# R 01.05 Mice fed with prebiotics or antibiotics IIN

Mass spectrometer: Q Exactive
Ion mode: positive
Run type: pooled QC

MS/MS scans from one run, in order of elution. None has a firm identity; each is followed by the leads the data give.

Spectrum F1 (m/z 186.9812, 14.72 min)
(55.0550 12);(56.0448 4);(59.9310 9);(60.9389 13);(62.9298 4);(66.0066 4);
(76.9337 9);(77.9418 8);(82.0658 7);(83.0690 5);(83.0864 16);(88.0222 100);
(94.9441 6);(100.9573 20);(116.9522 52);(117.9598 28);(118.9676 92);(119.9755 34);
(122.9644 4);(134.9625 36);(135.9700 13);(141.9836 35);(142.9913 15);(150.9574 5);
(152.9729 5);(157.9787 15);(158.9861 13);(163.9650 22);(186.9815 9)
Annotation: Reads as inorganic or metal-containing ion. Confidence 0.80.

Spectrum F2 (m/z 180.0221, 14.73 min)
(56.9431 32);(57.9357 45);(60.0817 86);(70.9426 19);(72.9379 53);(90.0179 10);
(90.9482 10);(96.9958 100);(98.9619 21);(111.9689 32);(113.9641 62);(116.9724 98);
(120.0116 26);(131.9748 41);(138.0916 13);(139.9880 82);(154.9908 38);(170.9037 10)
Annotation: Reads as inorganic or metal-containing ion. Confidence 0.80.

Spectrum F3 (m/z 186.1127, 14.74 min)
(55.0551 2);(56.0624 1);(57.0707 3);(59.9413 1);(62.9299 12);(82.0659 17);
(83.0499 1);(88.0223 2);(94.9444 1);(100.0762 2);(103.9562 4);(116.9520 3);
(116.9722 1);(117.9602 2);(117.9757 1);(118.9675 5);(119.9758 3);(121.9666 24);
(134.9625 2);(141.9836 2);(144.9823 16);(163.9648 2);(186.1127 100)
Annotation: Reads as inorganic or metal-containing ion. This scan alone may not settle the call. Confidence 0.78.

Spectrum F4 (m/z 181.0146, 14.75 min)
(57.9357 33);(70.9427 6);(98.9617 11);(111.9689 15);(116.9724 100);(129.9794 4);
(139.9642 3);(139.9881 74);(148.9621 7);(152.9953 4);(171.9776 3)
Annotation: Reads as inorganic or metal-containing ion. Confidence 0.80.

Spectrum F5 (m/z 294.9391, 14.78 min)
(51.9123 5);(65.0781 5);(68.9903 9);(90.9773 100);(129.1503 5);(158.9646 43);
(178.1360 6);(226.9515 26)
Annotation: Reads as inorganic or metal-containing ion. Confidence 0.80.

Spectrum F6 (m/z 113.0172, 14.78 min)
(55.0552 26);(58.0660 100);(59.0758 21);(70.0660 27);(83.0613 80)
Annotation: No formula scored well. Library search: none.

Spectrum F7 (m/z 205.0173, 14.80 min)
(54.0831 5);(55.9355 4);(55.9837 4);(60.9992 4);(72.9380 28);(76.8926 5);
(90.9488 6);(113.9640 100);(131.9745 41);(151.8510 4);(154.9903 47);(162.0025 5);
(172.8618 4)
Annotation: Reads as inorganic or metal-containing ion. Confidence 0.80.

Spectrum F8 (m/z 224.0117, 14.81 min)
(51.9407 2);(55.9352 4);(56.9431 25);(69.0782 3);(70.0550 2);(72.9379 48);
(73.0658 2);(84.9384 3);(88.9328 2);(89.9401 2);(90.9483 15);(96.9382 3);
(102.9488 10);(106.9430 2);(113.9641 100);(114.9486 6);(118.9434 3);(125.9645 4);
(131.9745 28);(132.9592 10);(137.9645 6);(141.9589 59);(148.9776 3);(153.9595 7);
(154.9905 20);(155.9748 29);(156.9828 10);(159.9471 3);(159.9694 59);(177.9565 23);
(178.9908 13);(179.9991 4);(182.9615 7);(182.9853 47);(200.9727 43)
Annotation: Reads as inorganic or metal-containing ion. Confidence 0.80.
